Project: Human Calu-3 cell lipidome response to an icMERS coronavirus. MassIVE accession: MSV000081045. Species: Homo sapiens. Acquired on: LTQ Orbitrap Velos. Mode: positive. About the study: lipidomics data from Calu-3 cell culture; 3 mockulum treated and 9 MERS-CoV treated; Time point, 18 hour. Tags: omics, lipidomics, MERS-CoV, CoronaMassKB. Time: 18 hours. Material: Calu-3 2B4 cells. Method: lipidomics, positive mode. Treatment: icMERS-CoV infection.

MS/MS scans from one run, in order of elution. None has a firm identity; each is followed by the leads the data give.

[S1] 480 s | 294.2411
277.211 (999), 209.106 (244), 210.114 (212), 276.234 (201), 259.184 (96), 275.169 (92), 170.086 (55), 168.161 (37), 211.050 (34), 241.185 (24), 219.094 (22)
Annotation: Tentative composition C18H32NO2+.

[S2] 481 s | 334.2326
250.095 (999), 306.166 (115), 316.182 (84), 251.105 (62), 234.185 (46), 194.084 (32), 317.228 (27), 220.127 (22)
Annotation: Tentative composition C18H33NNaO3+. This ion alone may not settle the call. Some main peaks are unassigned, so the spectrum may be mixed.

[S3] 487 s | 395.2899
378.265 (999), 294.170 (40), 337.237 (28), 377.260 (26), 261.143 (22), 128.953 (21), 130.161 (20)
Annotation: Tentative composition C23H35N6+. (p = 0.76).
Fragment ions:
- m/z 378.265 C23H32N5+ (NH3 lost)
